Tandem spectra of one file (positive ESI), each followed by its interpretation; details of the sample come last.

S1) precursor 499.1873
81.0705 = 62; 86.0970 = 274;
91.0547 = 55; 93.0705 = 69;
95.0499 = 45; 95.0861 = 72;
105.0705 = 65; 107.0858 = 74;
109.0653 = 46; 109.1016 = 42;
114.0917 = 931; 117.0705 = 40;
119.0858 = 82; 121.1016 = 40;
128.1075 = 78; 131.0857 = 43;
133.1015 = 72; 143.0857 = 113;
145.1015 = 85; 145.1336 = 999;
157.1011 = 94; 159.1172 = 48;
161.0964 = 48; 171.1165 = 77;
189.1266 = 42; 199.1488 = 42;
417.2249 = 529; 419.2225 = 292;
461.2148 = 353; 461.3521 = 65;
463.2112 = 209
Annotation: Candidate ion formulas, none certain: C19H36N2O9PS+ (score 0.14, explains 78%). Mass differences fit HCl to 463.2112, HPO3 to 419.2225. Fragments with one fitting formula: 145.1336 C7H17N2O+, 143.0857 C11H11+, 128.1075 C7H14NO+, 119.0858 C9H11+, 114.0917 C6H12NO+, 107.0858 C8H11+, 105.0705 C8H9+, 95.0861 C7H11+, 93.0705 C7H9+, 91.0547 C7H7+, 86.0970 C5H12N+, 81.0705 C6H9+. Possible markers: 86.0970 (leucine or isoleucine immonium). Retention time: 9.2 min.

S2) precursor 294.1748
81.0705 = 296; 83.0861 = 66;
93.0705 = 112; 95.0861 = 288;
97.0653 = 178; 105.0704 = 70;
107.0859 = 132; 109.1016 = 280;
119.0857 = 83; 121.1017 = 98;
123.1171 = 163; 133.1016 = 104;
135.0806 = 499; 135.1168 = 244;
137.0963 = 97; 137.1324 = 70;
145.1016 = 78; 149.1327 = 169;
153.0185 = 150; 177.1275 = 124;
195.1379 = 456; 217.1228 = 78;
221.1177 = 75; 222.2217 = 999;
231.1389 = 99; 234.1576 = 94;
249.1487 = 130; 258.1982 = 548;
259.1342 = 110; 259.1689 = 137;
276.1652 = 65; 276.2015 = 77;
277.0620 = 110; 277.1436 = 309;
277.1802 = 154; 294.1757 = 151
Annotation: Mass differences fit HCl to 258.1982. Fragments with one fitting formula: 149.1327 C11H17+, 137.1324 C10H17+, 135.1168 C10H15+, 123.1171 C9H15+, 119.0857 C9H11+, 109.1016 C8H13+, 107.0859 C8H11+, 105.0704 C8H9+, 95.0861 C7H11+, 93.0705 C7H9+, 83.0861 C6H11+, 81.0705 C6H9+. Retention time: 9.2 min.

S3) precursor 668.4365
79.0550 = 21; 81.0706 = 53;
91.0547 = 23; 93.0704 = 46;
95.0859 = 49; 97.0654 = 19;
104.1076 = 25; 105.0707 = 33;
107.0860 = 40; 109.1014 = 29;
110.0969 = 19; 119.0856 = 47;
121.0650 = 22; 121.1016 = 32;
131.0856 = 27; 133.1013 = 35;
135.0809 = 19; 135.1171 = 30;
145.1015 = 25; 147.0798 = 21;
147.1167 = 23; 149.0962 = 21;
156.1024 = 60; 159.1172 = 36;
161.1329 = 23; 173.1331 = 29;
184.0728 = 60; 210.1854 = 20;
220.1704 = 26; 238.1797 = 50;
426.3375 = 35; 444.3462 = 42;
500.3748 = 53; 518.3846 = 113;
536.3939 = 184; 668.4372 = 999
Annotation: Fragments with one fitting formula: 173.1331 C13H17+, 161.1329 C12H17+, 159.1172 C12H15+, 156.1024 C8H14NO2+, 149.0962 C10H13O+, 135.1171 C10H15+, 135.0809 C9H11O+, 131.0856 C10H11+, 121.0650 C8H9O+, 119.0856 C9H11+, 110.0969 C7H12N+, 109.1014 C8H13+, 107.0860 C8H11+, 105.0707 C8H9+, 104.1076 C5H14NO+, 97.0654 C6H9O+, 95.0859 C7H11+, 93.0704 C7H9+, 91.0547 C7H7+, 81.0706 C6H9+, 79.0550 C6H7+. Retention time: 9.2 min.

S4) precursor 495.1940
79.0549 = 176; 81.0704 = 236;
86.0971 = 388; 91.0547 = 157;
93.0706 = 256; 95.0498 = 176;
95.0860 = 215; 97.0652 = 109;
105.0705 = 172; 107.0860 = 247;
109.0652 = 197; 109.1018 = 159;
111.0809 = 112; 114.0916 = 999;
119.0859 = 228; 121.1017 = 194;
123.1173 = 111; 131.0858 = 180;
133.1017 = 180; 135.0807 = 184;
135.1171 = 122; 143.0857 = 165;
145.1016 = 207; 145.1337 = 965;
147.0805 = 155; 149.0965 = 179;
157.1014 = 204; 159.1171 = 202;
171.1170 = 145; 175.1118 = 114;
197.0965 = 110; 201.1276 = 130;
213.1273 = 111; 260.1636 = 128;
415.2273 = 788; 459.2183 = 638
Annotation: Mass differences fit HCl to 459.2183. Fragments with one fitting formula: 171.1170 C13H15+, 159.1171 C12H15+, 157.1014 C12H13+, 149.0965 C10H13O+, 147.0805 C10H11O+, 145.1337 C7H17N2O+, 143.0857 C11H11+, 135.1171 C10H15+, 135.0807 C9H11O+, 131.0858 C10H11+, 123.1173 C9H15+, 119.0859 C9H11+, 114.0916 C6H12NO+, 111.0809 C7H11O+, 109.1018 C8H13+, 109.0652 C7H9O+, 107.0860 C8H11+, 105.0705 C8H9+, 97.0652 C6H9O+, 95.0860 C7H11+, 95.0498 C6H7O+, 93.0706 C7H9+, 91.0547 C7H7+, 86.0971 C5H12N+, 81.0704 C6H9+, 79.0549 C6H7+. Possible markers: 91.0547 (benzyl or tropylium), 86.0971 (leucine or isoleucine immonium). Retention time: 9.2 min.

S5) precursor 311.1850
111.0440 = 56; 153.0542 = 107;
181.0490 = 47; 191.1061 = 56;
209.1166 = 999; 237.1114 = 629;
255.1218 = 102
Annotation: Ion formula C17H27O5+; adduct and structure open. This scan alone may not settle the call. Retention time: 9.2 min.

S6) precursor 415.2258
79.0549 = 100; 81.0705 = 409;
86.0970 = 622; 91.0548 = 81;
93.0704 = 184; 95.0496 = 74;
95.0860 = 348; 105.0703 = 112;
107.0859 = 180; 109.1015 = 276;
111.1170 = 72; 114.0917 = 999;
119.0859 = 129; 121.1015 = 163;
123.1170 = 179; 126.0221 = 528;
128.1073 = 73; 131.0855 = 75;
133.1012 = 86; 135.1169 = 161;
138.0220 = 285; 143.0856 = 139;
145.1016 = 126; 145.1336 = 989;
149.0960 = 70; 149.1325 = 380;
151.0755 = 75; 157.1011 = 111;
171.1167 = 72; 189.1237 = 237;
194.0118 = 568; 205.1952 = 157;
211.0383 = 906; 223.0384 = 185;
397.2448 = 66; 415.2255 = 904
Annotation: Candidate ion formulas, none certain: C20H35N2O5S+ (score 0.64, explains 100%). Top candidate: [M+H]+ of C20H34N2O5S. Under C20H35N2O5S+: peaks explained: 223.0384 C6H11N2O5S+, 211.0383 C5H11N2O5S+, 205.1952 C15H25+, 194.0118 C5H8NO5S+, 189.1237 C8H17N2O3+, 171.1167 C13H15+, 157.1011 C12H13+, 151.0755 C9H11O2+, 149.1325 C11H17+, 149.0960 C10H13O+, 145.1336 C7H17N2O+, 143.0856 C11H11+, 138.0220 C3H8NO3S+, 135.1169 C10H15+, 131.0855 C10H11+, 128.1073 C7H14NO+, 126.0221 C2H8NO3S+, 123.1170 C9H15+, 119.0859 C9H11+, 114.0917 C6H12NO+, 111.1170 C8H15+, 109.1015 C8H13+, 107.0859 C8H11+, 105.0703 C8H9+, 95.0860 C7H11+, 95.0496 C6H7O+, 93.0704 C7H9+, 91.0548 C7H7+, 86.0970 C5H12N+, 81.0705 C6H9+, 79.0549 C6H7+. Retention time: 9.2 min.

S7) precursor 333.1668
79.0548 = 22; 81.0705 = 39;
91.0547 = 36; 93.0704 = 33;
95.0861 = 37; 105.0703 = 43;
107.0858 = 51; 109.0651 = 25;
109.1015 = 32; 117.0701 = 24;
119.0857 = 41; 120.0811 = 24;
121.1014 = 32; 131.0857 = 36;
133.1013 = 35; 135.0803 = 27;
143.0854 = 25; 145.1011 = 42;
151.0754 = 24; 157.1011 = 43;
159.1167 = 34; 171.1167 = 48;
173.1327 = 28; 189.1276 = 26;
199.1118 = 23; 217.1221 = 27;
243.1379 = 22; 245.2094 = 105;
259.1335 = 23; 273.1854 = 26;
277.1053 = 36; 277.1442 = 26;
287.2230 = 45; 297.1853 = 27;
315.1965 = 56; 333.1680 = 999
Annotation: Mass differences fit C4H8 to 277.1053. Fragments with one fitting formula: 173.1327 C13H17+, 143.0854 C11H11+, 131.0857 C10H11+, 120.0811 C8H10N+, 119.0857 C9H11+, 117.0701 C9H9+, 109.1015 C8H13+, 109.0651 C7H9O+, 107.0858 C8H11+, 105.0703 C8H9+, 95.0861 C7H11+, 93.0704 C7H9+, 91.0547 C7H7+, 81.0705 C6H9+, 79.0548 C6H7+. Possible markers: 120.0811 (phenylalanine immonium), 91.0547 (benzyl or tropylium). Retention time: 9.2 min.

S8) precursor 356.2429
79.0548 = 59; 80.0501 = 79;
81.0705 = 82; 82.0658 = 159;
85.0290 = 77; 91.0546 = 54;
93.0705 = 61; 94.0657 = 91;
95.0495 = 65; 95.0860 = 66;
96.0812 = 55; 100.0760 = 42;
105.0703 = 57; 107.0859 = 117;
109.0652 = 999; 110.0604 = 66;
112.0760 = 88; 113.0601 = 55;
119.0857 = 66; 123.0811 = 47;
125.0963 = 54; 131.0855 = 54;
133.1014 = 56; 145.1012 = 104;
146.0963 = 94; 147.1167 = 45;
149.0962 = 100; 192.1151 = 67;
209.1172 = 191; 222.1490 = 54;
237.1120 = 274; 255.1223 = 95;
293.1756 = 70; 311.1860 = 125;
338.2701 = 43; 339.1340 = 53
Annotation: Ion C19H34NO5+, likely [M+NH4]+ of C19H30O5; structure open. Retention time: 9.2 min.
Peak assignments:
79.0548 C6H7+
81.0705 C6H9+
85.0290 C4H5O2+
91.0546 C7H7+
93.0705 C7H9+
95.0495 C6H7O+
95.0860 C7H11+
105.0703 C8H9+
107.0859 C8H11+
109.0652 C7H9O+
113.0601 C6H9O2+
119.0857 C9H11+
123.0811 C8H11O+
125.0963 C8H13O+
131.0855 C10H11+
147.1167 C11H15+
149.0962 C10H13O+
209.1172 C12H17O3+
222.1490 C13H20NO2+
293.1756 C17H25O4+ loss of C2H9NO
311.1860 C17H27O5+ loss of C2H7N

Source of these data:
Source given for the study: environmental samples
Acquired on: Q Exactive
Preparation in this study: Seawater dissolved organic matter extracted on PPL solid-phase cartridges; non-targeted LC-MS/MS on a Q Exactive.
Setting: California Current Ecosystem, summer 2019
Extract: PPL solid-phase extraction
Material: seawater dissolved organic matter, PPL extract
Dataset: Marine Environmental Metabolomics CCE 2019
